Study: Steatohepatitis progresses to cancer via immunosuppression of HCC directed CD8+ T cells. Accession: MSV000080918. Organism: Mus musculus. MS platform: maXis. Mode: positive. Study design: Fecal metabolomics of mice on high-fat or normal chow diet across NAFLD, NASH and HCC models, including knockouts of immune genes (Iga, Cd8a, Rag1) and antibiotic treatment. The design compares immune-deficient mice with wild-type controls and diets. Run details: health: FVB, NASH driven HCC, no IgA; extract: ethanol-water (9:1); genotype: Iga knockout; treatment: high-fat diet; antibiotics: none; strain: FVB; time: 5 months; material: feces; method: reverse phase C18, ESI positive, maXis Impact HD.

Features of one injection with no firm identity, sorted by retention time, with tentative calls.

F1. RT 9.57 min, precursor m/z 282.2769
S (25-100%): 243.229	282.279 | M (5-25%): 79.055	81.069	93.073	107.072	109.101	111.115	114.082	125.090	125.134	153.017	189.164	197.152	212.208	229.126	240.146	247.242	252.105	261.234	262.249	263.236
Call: The ion is C18H36NO+. This scan alone may not settle the call.

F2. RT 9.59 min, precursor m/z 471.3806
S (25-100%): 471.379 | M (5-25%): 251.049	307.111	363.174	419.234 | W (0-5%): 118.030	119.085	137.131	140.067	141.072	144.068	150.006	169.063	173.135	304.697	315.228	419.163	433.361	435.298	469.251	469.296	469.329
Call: Not annotated.

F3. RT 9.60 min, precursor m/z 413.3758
S (25-100%): 149.096 [C10H13O+]	189.125 [C13H17O+] | M (5-25%): 174.103	188.120	249.147	413.370 | W (0-5%): 81.072	97.063	112.022	150.100	156.097	165.136	171.117	175.111 [C12H15O+]	190.130	203.147	239.246	331.210	332.301	363.262	384.365	405.195
Call: [M+H-H2O]+ of C29H50O2; a weak lead is alpha-Tocopherol, Cc1c(C)c2c(c(C)c1O)CCC(C)(CCCC(C)CCCC(C)CCCC(C)C)O2 or something close to it. Confidence 0.58.
Structure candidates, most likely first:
alpha-Tocopherol, Cc1c(C)c2c(c(C)c1O)CCC(C)(CCCC(C)CCCC(C)CCCC(C)C)O2 as [M+H-H2O]+ 58%
2,5,7,8-tetramethyl-2-(4,8,12-trimethyltridecyl)chromene, Cc1cc(C)c2c(c1C)OC(C)(CCCC(C)CCCC(C)CCCC(C)C)C=C2 as [M+H]+ (in silico) 4%
2-hexadecyl-2,5,7,8-tetramethyl-3,4-dihydrochromen-6-ol, CCCCCCCCCCCCCCCCC1(C)CCc2c(C)c(O)c(C)c(C)c2O1 as [M+H-H2O]+ 3%
Cc1cc(C)c2c(c1C)OC(C)(CCCC(C)CCCC(C)CCCC(C)C)C(O)C2 as [M+H-H2O]+ 3%
Cc1c(C)c2c(c(C)c1O)CC(C)(CCCC(C)CCCC(C)CCCC(C)C)OC2 as [M+H-H2O]+ 3%
other 29%
